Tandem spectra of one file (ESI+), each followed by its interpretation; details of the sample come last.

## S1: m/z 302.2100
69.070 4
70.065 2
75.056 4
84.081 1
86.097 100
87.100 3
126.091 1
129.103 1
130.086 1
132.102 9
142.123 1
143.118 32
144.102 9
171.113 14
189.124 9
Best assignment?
By mass alone: 144.102 C7H14NO2+, 132.102 C6H14NO2+, 86.097 C5H12N+. Commonly read as 86.097 (leucine or isoleucine immonium), though other structures fit. No confident formula. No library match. Retention 2.7 min.

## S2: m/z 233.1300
60.045 2
118.065 3
129.070 6 "C10H9+"
130.065 99 "C9H8N+"
131.069 3
132.081 3
145.101 2
156.081 100 "C11H10N+ (C2H7NO2 lost)"
157.084 6
159.118 2
169.101 2
173.096 2
173.109 2
174.091 44 "C11H12NO+ (C2H5NO lost)"
176.939 2
187.112 5
191.118 2
196.170 7
205.123 2
214.181 6
215.118 7 "C13H15N2O+ (H2O lost)"
224.946 2
Best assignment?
[M+H]+ of C13H16N2O2; best candidate, uncertain: N-acetyl-l-tryptophanol, CC(=O)NC(CO)Cc1c[nH]c2ccccc12. Likely class: Indoles and derivatives. Retention 2.8 min.
Candidates for C13H16N2O2 [M+H]+, with the chance of each: N-acetyl-l-tryptophanol, CC(=O)NC(CO)Cc1c[nH]c2ccccc12 62%; other 38%

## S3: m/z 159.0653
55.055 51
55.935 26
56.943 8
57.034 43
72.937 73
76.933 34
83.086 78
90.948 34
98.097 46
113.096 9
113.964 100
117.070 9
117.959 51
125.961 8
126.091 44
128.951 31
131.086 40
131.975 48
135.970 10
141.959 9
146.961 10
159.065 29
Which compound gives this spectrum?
Ion formula probably C7H11O4+. A better scan would help confirm this. Some main peaks are unassigned, so the spectrum may be mixed. Retention 2.7 min.

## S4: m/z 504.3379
72.082 4
83.022 3
84.081 3
86.097 15
89.060 100 "C4H9O2+"
99.931 4
120.081 4
129.103 6
133.086 89 "C6H13O3+"
145.098 4
173.128 5
175.098 4
177.113 22 "C8H17O4+"
237.221 4
459.279 15 "C20H43O11+ (C2H7N lost)"
473.785 4
Which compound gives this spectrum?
[M+NH4]+ of C22H46O11; best candidate, uncertain: CCOCCOCCOCCOCCOCCOCCOCCOCCOCCOCCO. Retention 2.8 min.
Candidates for C22H46O11 [M+NH4]+, with the chance of each: CCOCCOCCOCCOCCOCCOCCOCCOCCOCCOCCO 62%; OCCOCCOCCOCCOCCCCOCCOCCOCCOCCOCCO 3%; other 35%

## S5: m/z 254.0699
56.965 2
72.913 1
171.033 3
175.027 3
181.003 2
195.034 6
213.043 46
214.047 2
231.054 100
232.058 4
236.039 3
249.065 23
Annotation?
Reads as metal adduct ion. Retention 2.7 min.

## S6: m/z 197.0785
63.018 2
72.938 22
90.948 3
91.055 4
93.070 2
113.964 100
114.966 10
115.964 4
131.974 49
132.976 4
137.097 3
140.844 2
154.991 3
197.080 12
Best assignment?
Reads as inorganic or metal-containing ion. Retention 2.7 min.

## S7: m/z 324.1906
62.055 2
70.065 6 "C4H8N+"
84.081 5 "C5H10N+"
86.097 21 "C5H12N+"
120.081 4
129.103 5 "C6H13N2O+"
138.091 3
154.084 3
163.087 15 "C9H11N2O+"
166.087 13 "C9H12NO2+"
174.023 3
181.097 100 "C9H13N2O2+"
198.113 5 "C10H16NO3+"
211.106 34 "C8H16N2NaO3+"
265.085 4
324.189 48 "C14H27N3NaO4+ precursor"
Best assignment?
Ion formula probably C14H27N3NaO4+. A better scan would help confirm this. Retention 2.7 min.

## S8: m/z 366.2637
58.066 13 "C3H8N+"
67.055 1
81.070 1
84.081 1
86.097 1
91.054 51 "C7H7+"
92.058 2
93.070 1
95.085 1
119.086 1
133.101 1
136.113 1
251.180 1
256.192 4 "C14H26NO3+"
258.208 2 "C14H28NO3+"
267.168 1
274.201 18 "C14H28NO4+ (C7H8 lost)"
311.202 2
312.204 2
329.212 2
330.214 1
366.265 100 "C21H36NO4+ precursor"
Best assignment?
Ion formula probably C21H36NO4+. Retention 2.7 min.

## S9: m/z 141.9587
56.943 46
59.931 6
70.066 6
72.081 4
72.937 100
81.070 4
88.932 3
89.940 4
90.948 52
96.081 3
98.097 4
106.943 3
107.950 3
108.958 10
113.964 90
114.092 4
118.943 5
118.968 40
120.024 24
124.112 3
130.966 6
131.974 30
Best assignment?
Reads as inorganic or metal-containing ion. Retention 2.8 min.

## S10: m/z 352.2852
58.066 8 "C3H8N+"
70.066 4 "C4H8N+"
91.054 36 "C7H7+"
187.913 3
218.117 14
242.211 7 "C14H28NO2+"
260.222 7 "C14H30NO3+ (C7H8 lost)"
262.108 13
272.975 3
352.286 100 "C21H38NO3+ precursor"
What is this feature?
Ion formula probably C21H38NO3+. Retention 2.8 min.
Candidates for C21H38NO3 [M]+, with the chance of each: C[N+](C)(CCCCCCCCC(CO)(CO)CO)Cc1ccccc1 (in silico) 12%; C[N+](C)(CCCCCCCCCC(O)C(O)CO)Cc1ccccc1 (in silico) 3%; other 85%

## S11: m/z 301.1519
70.066 9 "C4H8N+"
82.053 6
86.097 76 "C5H12N+"
95.086 7 "C7H11+"
106.930 6
132.102 7 "C6H14NO2+"
142.123 37 "C8H16NO+"
143.118 8 "C7H15N2O+"
150.012 7
171.114 11 "C8H15N2O2+"
188.068 43 "C9H11NNaO2+"
189.123 7
196.133 7 "C11H18NO2+"
242.139 83 "C13H19N2NaO+•"
264.159 6 "C15H22NO3+ (NNa lost)"
301.153 100 "C15H22N2NaO3+ precursor"
Best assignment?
Ion C15H22N2NaO3+, likely [M+Na]+ of C15H22N2O3; structure open. Likely class: Carboxylic acids and derivatives. A better scan would help confirm this. Retention 2.7 min.
Candidates for C15H22N2O3 [M+Na]+, with the chance of each: H-Leu-Phe-OH, CC(C)CC(N)C(=O)NC(Cc1ccccc1)C(=O)O 5%; H-Ile-Phe, CCC(C)C(N)C(=O)NC(Cc1ccccc1)C(=O)O 4%; Phenylalanylisoleucine, CCC(C)C(NC(=O)C(N)Cc1ccccc1)C(=O)O 4%; H-Phe-Leu-OH, CC(C)CC(NC(=O)C(N)Cc1ccccc1)C(=O)O 3%; other 84%

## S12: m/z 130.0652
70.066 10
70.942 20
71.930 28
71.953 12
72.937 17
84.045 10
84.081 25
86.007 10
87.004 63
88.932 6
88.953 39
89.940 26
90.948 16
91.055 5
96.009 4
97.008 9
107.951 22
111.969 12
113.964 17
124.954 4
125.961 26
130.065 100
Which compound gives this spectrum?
Ion formula C9H8N+; adduct and structure open. Another ion of the same compound would help confirm this. Some main peaks are unassigned, so the spectrum may be mixed. Retention 2.8 min.

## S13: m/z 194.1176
55.055 1
58.066 17 "C3H8N+"
70.942 1
71.952 5
93.070 1
97.101 2
107.049 3 "C7H7O+ (C4H9NO lost)"
111.968 7
112.978 2
121.065 1
123.092 8
124.112 2
129.979 4
130.989 3
131.086 1
133.101 5 "C10H13+ (CH3NO2 lost)"
135.044 54 "C8H7O2+ (C3H9N lost)"
136.048 3
138.128 1
149.097 1
166.123 2
194.118 100 "C11H16NO2+ precursor"
Which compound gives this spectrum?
[M]+ of C11H16NO2; a weak lead is (4-carboxyphenyl)methyl-trimethylazanium, C[N+](C)(C)Cc1ccc(C(=O)O)cc1 or something close to it. Retention 2.7 min.
Candidates for C11H16NO2 [M]+, with the chance of each: (4-carboxyphenyl)methyl-trimethylazanium, C[N+](C)(C)Cc1ccc(C(=O)O)cc1 23%; (3-carboxyphenyl)methyl-trimethylazanium, C[N+](C)(C)Cc1cccc(C(=O)O)c1 6%; other 71%

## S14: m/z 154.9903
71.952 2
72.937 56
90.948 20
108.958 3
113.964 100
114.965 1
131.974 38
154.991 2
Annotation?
Reads as inorganic or metal-containing ion. Retention 2.8 min.

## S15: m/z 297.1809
67.055 1
69.070 2
71.049 3
71.086 4
81.070 6 "C6H9+"
95.060 1
99.081 3
121.040 10 "C6H5N2O+"
139.050 100 "C6H7N2O2+"
140.054 2
141.128 4
204.934 1
232.929 3
250.940 3
297.181 61 "C15H25N2O4+ precursor"
Which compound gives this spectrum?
Ion formula probably C15H25N2O4+. Another ion of the same compound would help confirm this. Retention 2.8 min.

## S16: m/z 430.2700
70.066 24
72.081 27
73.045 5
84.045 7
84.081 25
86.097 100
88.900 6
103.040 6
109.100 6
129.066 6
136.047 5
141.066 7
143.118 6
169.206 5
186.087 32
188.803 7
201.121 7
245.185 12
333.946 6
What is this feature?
Formula candidates: C24H36N3O4+ (74% of fragment height). If right, neutral C24H35N3O4, [M+H]+. Under C24H36N3O4+: assigned ions: 245.185 C12H25N2O3+, 186.087 C7H12N3O3+, 143.118 C7H15N2O+, 141.066 C6H9N2O2+, 129.066 C5H9N2O2+, 103.040 C4H7O3+, 86.097 C5H12N+, 84.081 C5H10N+, 84.045 C4H6NO+, 72.081 C4H10N+, 70.066 C4H8N+. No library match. Retention 2.8 min.

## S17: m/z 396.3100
50.054 4
51.029 4
58.066 6 "C3H8N+"
70.002 5
70.066 8 "C4H8N+"
72.081 11 "C4H10N+"
86.096 5 "C5H12N+"
91.054 36 "C7H7+"
101.078 5
120.081 10 "C8H10N+"
396.312 100 "C23H42NO4+ precursor"
Best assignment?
Ion formula probably C23H42NO4+. A better scan would help confirm this. Retention 2.7 min.

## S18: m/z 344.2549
69.070 2
70.066 3
72.081 41 "C4H10N+"
86.097 100 "C5H12N+"
170.081 7 "C8H12NO3+"
185.165 69 "C10H21N2O+"
188.092 3
199.181 3
213.160 21 "C11H21N2O2+"
229.154 2
245.185 3
278.796 2
326.160 6
What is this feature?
[M+H]+ of C17H33N3O4; a weak lead is Val-Leu-Ile, CCC(C)C(NC(=O)C(CC(C)C)NC(=O)C(N)C(C)C)C(=O)O or something close to it. Retention 2.8 min.
Candidates for C17H33N3O4 [M+H]+, with the chance of each: Val-Ile-Ile, CCC(C)C(NC(=O)C(NC(=O)C(N)C(C)C)C(C)CC)C(=O)O 6%; Val-Ile-Leu, CCC(C)C(NC(=O)C(N)C(C)C)C(=O)NC(CC(C)C)C(=O)O 4%; Val-Leu-Ile, CCC(C)C(NC(=O)C(CC(C)C)NC(=O)C(N)C(C)C)C(=O)O 3%; other 87%

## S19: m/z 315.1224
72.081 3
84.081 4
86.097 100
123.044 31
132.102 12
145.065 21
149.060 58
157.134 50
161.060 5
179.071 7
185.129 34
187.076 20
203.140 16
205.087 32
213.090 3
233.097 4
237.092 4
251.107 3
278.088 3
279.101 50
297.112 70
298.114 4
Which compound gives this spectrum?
Mass differences fit H2O to 297.112, 2 H2O to 279.101. By mass alone: 157.134 C8H17N2O+, 132.102 C6H14NO2+, 123.044 C7H7O2+, 86.097 C5H12N+. Commonly read as 86.097 (leucine or isoleucine immonium), though other structures fit. No confident formula. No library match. Retention 2.7 min.

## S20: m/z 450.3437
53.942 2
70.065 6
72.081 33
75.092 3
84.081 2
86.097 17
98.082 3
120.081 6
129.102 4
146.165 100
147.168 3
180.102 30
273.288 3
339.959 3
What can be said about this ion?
Formula candidates: C24H44N5O3+ (85% of fragment height). If right, neutral C24H43N5O3, [M+H]+. Under C24H44N5O3+: main product ions: 180.102 C10H14NO2+, 146.165 C7H20N3+, 129.102 C6H13N2O+, 120.081 C8H10N+, 86.097 C5H12N+, 72.081 C4H10N+, 70.065 C4H8N+. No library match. Retention 2.7 min.

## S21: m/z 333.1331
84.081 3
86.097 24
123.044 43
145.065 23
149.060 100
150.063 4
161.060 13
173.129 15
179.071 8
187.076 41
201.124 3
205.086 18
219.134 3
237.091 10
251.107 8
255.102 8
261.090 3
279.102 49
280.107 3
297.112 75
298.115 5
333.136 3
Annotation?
Mass differences fit 2 H2O to 297.112, 3 H2O to 279.102, C6H10O4 to 187.076. By mass alone: 86.097 C5H12N+. Commonly read as 86.097 (leucine or isoleucine immonium), though other structures fit. No confident formula. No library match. Retention 2.7 min.

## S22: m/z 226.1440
55.055 13 "C4H7+"
83.086 31 "C6H11+"
86.097 18 "C5H12N+"
97.101 11 "C7H13+"
98.060 14 "C5H8NO+"
106.949 2
124.112 10 "C8H14N+"
126.091 64 "C7H12NO+"
128.840 2
138.128 18 "C9H16N+ (C3H4O3 lost)"
139.132 2
140.107 4
152.107 12 "C9H14NO+ (C3H6O2 lost)"
166.123 29 "C10H16NO+ (C2H4O2 lost)"
179.107 2
191.107 3
194.118 100 "C11H16NO2+ (CH4O lost)"
195.121 4
207.102 2
209.130 3
211.013 2
226.144 3 "C12H20NO3+ precursor"
Annotation?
Ion C12H20NO3+, likely [M+H]+ of C12H19NO3; structure open. Retention 2.7 min.

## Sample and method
Source: Rattus norvegicus
MS platform: Q Exactive
Preparation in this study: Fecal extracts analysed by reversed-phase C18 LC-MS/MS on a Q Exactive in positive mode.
Sample metadata: material: feces; setting: normal light-dark cycle; treatment: control diet
Study: ONR Primary - Rat - fecal
